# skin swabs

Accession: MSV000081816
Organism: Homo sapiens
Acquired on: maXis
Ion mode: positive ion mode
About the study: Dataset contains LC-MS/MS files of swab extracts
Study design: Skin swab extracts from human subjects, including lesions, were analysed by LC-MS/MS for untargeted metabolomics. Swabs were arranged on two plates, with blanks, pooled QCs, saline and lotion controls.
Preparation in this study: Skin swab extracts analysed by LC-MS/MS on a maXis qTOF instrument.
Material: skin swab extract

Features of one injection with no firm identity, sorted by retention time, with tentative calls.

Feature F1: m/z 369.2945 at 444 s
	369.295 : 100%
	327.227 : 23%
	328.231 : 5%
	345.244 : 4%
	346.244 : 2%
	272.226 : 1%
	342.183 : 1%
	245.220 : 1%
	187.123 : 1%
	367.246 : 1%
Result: Best ion formula, uncertain: C20H42NaO4+. Another ion of the same compound would help confirm this.

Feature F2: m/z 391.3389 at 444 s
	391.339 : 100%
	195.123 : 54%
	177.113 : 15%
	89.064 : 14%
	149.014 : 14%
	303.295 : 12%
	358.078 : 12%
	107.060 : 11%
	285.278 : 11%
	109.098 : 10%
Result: Best ion formula, uncertain: C22H47O5+.

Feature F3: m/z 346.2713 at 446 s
	305.247 : 100% [C20H33O2+ loss of C2H3N]
	259.241 : 33% [C19H31+ loss of C3H5NO2]
	306.250 : 19%
	177.162 : 13% [C13H21+ loss of C9H15NO2]
	260.242 : 8%
	95.084 : 6% [C7H11+]
	346.272 : 6% [C22H36NO2+ (precursor)]
	109.099 : 4%
Result: Best ion formula, uncertain: C22H36NO2+. Confidence 0.70.

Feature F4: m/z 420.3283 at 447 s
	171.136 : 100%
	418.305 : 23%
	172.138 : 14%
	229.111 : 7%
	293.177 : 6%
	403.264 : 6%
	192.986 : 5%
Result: Best ion formula, uncertain: C22H46NO6+. A better scan would help confirm this. Much of the strong signal is not assigned to this ion.

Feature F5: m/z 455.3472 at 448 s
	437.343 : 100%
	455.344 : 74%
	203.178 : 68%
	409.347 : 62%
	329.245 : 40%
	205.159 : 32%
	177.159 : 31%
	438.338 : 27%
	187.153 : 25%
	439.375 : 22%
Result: No confident match or formula.

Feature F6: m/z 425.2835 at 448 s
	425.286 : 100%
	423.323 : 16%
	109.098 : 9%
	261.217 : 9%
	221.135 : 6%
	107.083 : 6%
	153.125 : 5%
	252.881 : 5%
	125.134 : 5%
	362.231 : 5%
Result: Best ion formula, uncertain: C22H42NaO6+. Another ion of the same compound would help confirm this.

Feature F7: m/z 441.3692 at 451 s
	441.371 : 100% [C30H49O2+ (precursor)]
	191.176 : 23%
	425.376 : 18%
	109.100 : 13% [C8H13+]
	205.197 : 8% [C15H25+]
	217.191 : 8%
	123.117 : 8% [C9H15+]
	203.181 : 7% [C15H23+]
	235.200 : 6%
	107.084 : 6% [C8H11+]
Result: Best ion formula, uncertain: C30H49O2+. Confidence 0.84.

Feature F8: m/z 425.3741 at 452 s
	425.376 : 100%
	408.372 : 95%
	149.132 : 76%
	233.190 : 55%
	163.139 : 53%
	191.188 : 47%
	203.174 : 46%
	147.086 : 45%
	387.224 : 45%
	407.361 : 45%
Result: Ion formula C30H49O+; adduct and structure open. A better scan would help confirm this.

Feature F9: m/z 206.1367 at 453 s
	206.137 : 100% [C9H20NO4+ (precursor)]
	188.129 : 16% [C9H18NO3+ loss of H2O]
	170.116 : 14% [C9H16NO2+ loss of 2 H2O]
	102.968 : 8%
	170.095 : 7%
	124.074 : 6% [C7H10NO+ loss of C2H10O3]
	109.099 : 4%
Result: [M+H]+ of C9H19NO4; best candidate, uncertain: Dexpanthenol, CC(C)(CO)C(O)C(=O)NCCCO. A better scan would help confirm this. Confidence 0.54.
Chance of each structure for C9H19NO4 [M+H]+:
Dexpanthenol, CC(C)(CO)C(O)C(=O)NCCCO, p=0.54
CC(O)CNC(=O)C(O)C(C)(C)CO (in silico), p=0.05
something else, p=0.41

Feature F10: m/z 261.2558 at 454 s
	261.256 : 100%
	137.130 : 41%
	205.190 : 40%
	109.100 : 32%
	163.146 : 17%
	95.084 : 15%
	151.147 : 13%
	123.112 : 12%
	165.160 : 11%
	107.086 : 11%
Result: Ion formula C19H33+; adduct and structure open. A better scan would help confirm this.

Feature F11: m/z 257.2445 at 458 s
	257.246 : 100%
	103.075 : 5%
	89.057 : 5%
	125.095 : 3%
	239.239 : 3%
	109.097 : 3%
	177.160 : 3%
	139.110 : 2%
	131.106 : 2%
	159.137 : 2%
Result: Best ion formula, uncertain: C16H33O2+. A better scan would help confirm this.

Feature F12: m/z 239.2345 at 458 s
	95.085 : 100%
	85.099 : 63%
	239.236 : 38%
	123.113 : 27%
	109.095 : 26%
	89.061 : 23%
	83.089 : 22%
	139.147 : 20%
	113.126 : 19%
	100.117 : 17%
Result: Ion formula C16H31O+; adduct and structure open. A better scan would help confirm this.

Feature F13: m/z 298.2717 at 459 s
	257.245 : 100% [C16H33O2+ loss of C2H3N]
	239.234 : 59% [C16H31O+ loss of C2H5NO]
	298.271 : 21% [C18H36NO2+ (precursor)]
	258.249 : 17%
	275.251 : 12%
	137.132 : 7% [C10H17+ loss of C8H19NO2]
	240.239 : 6%
	95.081 : 6%
	221.222 : 6%
	83.082 : 6%
Result: Best ion formula, uncertain: C18H36NO2+. A better scan would help confirm this. Confidence 0.87.

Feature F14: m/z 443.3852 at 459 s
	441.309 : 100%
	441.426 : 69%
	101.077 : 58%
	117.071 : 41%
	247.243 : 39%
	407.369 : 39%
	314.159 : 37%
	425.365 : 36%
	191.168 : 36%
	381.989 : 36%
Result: Best ion formula, uncertain: C30H51O2+. A better scan would help confirm this. Much of the strong signal is not assigned to this ion.

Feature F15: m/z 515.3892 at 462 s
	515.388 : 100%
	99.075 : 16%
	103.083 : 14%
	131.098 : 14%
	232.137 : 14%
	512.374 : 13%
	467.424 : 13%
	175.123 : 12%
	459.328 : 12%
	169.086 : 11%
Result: Ion formula C27H56NaO7+; adduct and structure open. Another ion of the same compound would help confirm this.

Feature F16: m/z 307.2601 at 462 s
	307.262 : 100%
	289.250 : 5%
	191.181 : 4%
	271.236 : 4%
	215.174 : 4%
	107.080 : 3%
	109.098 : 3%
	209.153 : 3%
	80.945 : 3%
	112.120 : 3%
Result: Ion formula C20H35O2+; adduct and structure open. A better scan would help confirm this.

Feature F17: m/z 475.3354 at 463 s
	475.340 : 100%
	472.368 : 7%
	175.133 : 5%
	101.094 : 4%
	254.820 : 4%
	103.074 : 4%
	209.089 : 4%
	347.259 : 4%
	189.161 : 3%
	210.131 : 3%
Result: Best ion formula, uncertain: C27H48NaO5+. Another ion of the same compound would help confirm this.

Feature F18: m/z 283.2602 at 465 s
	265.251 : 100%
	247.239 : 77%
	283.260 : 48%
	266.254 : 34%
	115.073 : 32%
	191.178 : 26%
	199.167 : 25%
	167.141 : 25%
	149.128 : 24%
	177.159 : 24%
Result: Best ion formula, uncertain: C18H35O2+.

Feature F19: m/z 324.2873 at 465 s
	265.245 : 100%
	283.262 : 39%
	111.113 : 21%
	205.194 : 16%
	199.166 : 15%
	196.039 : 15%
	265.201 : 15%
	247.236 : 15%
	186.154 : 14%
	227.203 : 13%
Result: Best ion formula, uncertain: C20H38NO2+. A better scan would help confirm this. Much of the strong signal is not assigned to this ion.

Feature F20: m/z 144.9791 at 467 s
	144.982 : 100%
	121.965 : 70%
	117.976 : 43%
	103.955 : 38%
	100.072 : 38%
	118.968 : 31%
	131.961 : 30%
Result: Reads as inorganic or metal-containing ion. Confidence 0.80.

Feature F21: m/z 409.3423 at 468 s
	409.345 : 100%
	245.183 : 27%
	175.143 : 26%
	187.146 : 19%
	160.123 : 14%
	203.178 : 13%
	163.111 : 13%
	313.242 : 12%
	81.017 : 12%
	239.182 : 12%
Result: Best ion formula, uncertain: C29H45O+. A better scan would help confirm this.

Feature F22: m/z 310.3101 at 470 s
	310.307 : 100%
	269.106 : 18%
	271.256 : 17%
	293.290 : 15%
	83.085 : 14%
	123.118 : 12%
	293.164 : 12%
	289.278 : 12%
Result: Best ion formula, uncertain: C20H40NO+. A better scan would help confirm this.

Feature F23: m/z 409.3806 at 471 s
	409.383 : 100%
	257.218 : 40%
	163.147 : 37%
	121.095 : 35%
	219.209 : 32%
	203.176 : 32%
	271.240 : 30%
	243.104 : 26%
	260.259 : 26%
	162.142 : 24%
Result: Best ion formula, uncertain: C30H49+. A better scan would help confirm this. Much of the strong signal is not assigned to this ion.

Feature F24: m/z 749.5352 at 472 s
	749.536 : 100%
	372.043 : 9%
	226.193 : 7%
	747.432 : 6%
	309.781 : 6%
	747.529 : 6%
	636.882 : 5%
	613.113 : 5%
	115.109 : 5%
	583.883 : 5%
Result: Best ion formula, uncertain: C38H78NaO12+. Another ion of the same compound would help confirm this.

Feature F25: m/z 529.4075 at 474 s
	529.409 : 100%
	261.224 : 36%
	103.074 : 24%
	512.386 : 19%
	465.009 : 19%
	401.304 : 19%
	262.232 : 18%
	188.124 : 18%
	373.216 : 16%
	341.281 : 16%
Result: Best ion formula, uncertain: C28H58NaO7+. Another ion of the same compound would help confirm this.

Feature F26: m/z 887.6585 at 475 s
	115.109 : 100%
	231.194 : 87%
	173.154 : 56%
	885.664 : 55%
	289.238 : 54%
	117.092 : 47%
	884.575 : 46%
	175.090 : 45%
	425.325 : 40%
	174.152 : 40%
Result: Best ion formula, uncertain: C46H95O15+. A better scan would help confirm this. Much of the strong signal is not assigned to this ion.

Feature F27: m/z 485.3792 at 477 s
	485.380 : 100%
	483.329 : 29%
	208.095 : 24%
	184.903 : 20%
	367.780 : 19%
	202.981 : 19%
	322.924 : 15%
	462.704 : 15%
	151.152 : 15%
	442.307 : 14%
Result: Best ion formula, uncertain: C26H54NaO6+. Another ion of the same compound would help confirm this. Much of the strong signal is not assigned to this ion.

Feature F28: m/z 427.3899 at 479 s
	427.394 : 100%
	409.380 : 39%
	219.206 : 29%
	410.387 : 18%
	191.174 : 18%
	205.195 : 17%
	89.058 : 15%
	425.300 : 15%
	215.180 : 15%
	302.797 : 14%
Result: Ion formula C30H51O+; adduct and structure open. A better scan would help confirm this. Much of the strong signal is not assigned to this ion.

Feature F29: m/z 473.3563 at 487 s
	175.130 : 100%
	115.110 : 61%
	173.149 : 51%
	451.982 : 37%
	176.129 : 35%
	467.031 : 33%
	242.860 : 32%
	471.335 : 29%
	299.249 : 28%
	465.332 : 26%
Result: Best ion formula, uncertain: C30H49O4+. A better scan would help confirm this. Much of the strong signal is not assigned to this ion.

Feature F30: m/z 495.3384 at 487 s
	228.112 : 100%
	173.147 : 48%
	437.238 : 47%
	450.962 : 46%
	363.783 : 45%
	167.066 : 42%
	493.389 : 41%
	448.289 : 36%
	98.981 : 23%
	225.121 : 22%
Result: Best ion formula, uncertain: C30H48NaO4+. Another ion of the same compound would help confirm this.
